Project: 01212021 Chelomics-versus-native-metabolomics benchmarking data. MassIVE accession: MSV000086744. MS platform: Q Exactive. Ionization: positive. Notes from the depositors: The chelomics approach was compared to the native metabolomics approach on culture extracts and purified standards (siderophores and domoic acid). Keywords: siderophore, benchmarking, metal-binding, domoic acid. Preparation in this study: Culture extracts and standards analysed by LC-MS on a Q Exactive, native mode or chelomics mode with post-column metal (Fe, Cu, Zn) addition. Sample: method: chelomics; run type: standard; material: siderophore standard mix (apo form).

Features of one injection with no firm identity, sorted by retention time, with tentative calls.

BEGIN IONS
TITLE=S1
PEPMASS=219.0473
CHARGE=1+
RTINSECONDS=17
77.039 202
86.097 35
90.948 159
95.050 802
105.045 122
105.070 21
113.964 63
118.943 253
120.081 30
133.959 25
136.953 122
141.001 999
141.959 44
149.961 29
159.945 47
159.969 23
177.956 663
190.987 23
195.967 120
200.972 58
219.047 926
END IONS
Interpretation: Likely Diphenylsulfone, O=S(=O)(c1ccccc1)c1ccccc1 (C12H10O2S, [M+H]+). Class: Benzene and substituted derivatives.
Ranked candidates for C12H10O2S [M+H]+: 0.79 Diphenylsulfone, O=S(=O)(c1ccccc1)c1ccccc1; 0.21 none of these
Peak formulas, by exact mass: 77.039 C6H5+ phenyl; 95.050 C6H7O+ (C6H4OS lost); 141.001 C6H5O2S+ (*S(=O)(=O)c1ccccc1); 219.047 C12H11O2S+ (precursor)

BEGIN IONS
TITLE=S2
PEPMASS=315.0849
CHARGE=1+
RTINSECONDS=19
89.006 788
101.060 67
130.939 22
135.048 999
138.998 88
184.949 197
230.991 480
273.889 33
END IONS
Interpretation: Composition C11H24O4PS2+; not identified further. Class: Carboxylic acids and derivatives.
Peak formulas, by exact mass: 89.006 C3H5OS+; 184.949 C3H6O3PS2+ (C8H18O lost); 230.991 C5H12O4PS2+ (C6H12 lost)

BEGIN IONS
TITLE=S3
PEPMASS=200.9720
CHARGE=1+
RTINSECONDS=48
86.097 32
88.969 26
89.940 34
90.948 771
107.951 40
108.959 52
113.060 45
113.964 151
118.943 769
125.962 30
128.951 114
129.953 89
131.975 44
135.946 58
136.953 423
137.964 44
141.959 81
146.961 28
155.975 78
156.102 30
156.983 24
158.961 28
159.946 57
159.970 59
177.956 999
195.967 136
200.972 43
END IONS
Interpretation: Likely inorganic or metal-containing ion.

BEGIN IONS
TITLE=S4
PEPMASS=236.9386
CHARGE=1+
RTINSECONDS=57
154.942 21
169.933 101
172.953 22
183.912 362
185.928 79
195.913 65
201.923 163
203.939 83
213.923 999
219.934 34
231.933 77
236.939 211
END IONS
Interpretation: Likely inorganic or metal-containing ion.

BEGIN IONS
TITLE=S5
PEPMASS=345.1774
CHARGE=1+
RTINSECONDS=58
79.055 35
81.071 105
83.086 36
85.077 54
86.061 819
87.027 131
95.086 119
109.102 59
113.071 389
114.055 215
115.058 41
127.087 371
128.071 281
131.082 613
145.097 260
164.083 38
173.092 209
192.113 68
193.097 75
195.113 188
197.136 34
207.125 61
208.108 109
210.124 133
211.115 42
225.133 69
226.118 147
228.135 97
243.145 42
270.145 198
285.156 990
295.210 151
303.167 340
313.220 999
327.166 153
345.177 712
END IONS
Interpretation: Composition C14H25N4O6+; not identified further. Class: Carboxylic acids and derivatives.
Peak formulas, by exact mass: 81.071 C6H9+; 85.077 C4H9N2+; 86.061 C4H8NO+; 95.086 C7H11+; 109.102 C8H13+; 113.071 C5H9N2O+; 114.055 C5H8NO2+; 127.087 C6H11N2O+; 128.071 C6H10NO2+; 131.082 C5H11N2O2+; 145.097 C6H13N2O2+; 173.092 C7H13N2O3+ (C7H12N2O3 lost); 192.113 C10H14N3O+ (C4H11NO5 lost); 193.097 C10H13N2O2+ (C4H12N2O4 lost); 195.113 C10H15N2O2+ (C4H10N2O4 lost); 207.125 C10H15N4O+ (C4H10O5 lost); 208.108 C10H14N3O2+ (C4H11NO4 lost); 210.124 C10H16N3O2+ (C4H9NO4 lost); 225.133 C9H21O6+ (C5H4N4 lost); 226.118 C10H16N3O3+ (C4H9NO3 lost); 228.135 C10H18N3O3+ (C4H7NO3 lost); 243.145 C10H19N4O3+ (C4H6O3 lost); 270.145 C12H20N3O4+ (C2H5NO2 lost); 285.156 C12H21N4O4+ (C2H4O2 lost); 303.167 C12H23N4O5+ (C2H2O lost); 327.166 C14H23N4O5+ (H2O lost); 345.177 C14H25N4O6+ (precursor)

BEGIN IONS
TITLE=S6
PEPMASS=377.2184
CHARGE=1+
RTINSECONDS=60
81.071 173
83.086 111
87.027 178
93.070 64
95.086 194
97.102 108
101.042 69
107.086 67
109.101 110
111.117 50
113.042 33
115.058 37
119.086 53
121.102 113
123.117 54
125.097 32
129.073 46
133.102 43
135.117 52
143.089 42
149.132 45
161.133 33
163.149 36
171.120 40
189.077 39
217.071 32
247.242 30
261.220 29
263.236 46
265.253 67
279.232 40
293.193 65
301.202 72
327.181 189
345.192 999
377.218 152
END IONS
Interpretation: Ion formula probably C18H33O8+.
Peak formulas, by exact mass: 81.071 C6H9+; 83.086 C6H11+; 93.070 C7H9+; 95.086 C7H11+; 97.102 C7H13+; 107.086 C8H11+; 109.101 C8H13+; 111.117 C8H15+; 119.086 C9H11+; 121.102 C9H13+; 123.117 C9H15+; 133.102 C10H13+; 135.117 C10H15+; 149.132 C11H17+; 301.202 C16H29O5+ (C2H4O3 lost); 327.181 C17H27O6+ (CH6O2 lost); 345.192 C17H29O7+ (CH4O lost); 377.218 C18H33O8+ (precursor)

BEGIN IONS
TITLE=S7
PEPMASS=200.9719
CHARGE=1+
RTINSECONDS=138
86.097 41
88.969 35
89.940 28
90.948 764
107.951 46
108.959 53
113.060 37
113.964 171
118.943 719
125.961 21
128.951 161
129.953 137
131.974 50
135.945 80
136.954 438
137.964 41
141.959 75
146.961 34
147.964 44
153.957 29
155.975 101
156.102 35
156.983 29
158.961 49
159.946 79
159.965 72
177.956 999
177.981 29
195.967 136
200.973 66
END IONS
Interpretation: Likely inorganic or metal-containing ion.

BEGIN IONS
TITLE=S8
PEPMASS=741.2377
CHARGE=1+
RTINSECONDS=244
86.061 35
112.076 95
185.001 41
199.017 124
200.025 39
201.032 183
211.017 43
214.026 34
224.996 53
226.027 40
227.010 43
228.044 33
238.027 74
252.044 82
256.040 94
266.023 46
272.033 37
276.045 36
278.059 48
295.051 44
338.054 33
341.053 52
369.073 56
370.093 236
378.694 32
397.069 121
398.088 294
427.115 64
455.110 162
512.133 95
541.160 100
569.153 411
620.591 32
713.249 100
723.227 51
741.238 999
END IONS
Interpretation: Losses from the precursor: H2O to 723.227. Low-mass fragments fit 112.076 C6H10NO+, 86.061 C4H8NO+.
